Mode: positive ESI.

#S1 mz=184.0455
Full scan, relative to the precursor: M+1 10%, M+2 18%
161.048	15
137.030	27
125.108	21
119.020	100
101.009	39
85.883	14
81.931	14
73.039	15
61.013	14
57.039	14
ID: Likely magnesium adduct ion: MgC6H10NO4+. (p = 0.57). Retention 14.8 min. Collision energy 35.

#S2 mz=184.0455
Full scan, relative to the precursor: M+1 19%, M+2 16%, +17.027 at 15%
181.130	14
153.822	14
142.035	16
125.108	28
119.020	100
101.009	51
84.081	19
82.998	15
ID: Likely magnesium adduct ion: MgC6H10NO4+. (p = 0.57). Retention 15.4 min. Collision energy 35.

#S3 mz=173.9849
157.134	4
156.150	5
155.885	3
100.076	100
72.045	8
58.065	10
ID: No confident match or formula. Retention 16.0 min. Collision energy 35.

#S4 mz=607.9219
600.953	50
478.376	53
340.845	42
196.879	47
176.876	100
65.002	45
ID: Likely inorganic or metal-containing ion. (p = 0.65). Retention 16.0 min. Collision energy 35.

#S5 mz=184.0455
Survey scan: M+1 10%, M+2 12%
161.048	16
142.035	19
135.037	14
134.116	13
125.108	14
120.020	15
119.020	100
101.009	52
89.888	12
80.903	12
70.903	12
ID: Likely magnesium adduct ion: MgC6H10NO4+. (p = 0.57). Retention 16.5 min. Collision energy 35.

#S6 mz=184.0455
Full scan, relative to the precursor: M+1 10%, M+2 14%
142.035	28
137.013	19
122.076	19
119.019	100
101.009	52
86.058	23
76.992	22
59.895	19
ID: Likely magnesium adduct ion: MgC6H10NO4+. (p = 0.57). Retention 17.3 min. Collision energy 35.

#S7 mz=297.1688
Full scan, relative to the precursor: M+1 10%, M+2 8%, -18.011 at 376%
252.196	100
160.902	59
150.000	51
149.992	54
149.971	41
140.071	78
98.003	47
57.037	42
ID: Composition C12H26KN4O2+; not identified further. Another ion of the same compound would help confirm this. Much of the strong signal is not assigned to this ion. Retention 17.5 min. Collision energy 35.

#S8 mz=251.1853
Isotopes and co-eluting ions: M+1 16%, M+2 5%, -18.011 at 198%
226.999	6
176.876	9
149.914	6
117.091	7	C6H13O2+
99.058	5
82.888	5
59.050	100	C3H7O+
57.034	17	C3H5O+
54.923	5
51.037	6
ID: Likely formula C12H26O5 ([M+H]+, ion C12H27O5+). This scan alone may not settle the call. (p = 0.92). Retention 18.1 min. Collision energy 35.
Chance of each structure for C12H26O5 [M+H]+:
- Tetrapropylene glycol, CC(O)COC(C)COC(C)COC(C)CO (47%)
- CC(O)COC(C)COCC(C)OCC(C)O (5%)
- 1-[2-[2-(2-hydroxypropoxy)propoxy]propoxy]propan-2-ol, CC(O)COCC(C)OCC(C)OCC(C)O (5%)
- CC(O)COCC(C)OC(C)COCC(C)O (4%)
- none of these (39%)

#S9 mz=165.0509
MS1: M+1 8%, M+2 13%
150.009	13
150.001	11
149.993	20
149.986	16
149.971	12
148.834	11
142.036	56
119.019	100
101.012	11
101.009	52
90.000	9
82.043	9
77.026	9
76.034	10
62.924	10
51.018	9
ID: Likely magnesium adduct ion: MgC6H9N2O2+. (p = 0.65). Retention 18.6 min. Collision energy 35.

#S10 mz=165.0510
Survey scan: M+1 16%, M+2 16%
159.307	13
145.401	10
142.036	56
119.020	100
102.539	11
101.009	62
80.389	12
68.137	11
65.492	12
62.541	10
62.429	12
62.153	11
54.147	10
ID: Likely magnesium adduct ion: MgC6H9N2O2+. (p = 0.65). Retention 19.2 min. Collision energy 35.

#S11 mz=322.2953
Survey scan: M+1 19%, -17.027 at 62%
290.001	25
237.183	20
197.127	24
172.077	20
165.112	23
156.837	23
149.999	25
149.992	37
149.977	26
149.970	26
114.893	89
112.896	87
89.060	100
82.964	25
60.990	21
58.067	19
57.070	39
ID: Not annotated. Retention 20.2 min. Collision energy 35.

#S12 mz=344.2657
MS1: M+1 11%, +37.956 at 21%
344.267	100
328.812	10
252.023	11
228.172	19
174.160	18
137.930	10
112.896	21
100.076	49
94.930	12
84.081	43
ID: Not annotated. Retention 21.1 min. Collision energy 35.

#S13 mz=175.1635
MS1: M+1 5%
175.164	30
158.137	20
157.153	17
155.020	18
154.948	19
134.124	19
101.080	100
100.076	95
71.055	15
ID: Composition C8H20N3O+; not identified further. What was isolated is the M+1 isotope of that ion. Retention 21.2 min. Collision energy 35.

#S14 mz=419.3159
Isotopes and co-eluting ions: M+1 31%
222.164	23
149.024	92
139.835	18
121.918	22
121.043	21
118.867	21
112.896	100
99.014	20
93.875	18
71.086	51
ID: Tentative composition C26H43O4+. Much of the strong signal is not assigned to this ion. Retention 22.8 min. Collision energy 35.

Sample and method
Organism: Vibrio cholerae
Instrument: Thermo Fusion Orbitrap
Method: hilic pos
Material: bacterial cells
Strain: N16961 background
Run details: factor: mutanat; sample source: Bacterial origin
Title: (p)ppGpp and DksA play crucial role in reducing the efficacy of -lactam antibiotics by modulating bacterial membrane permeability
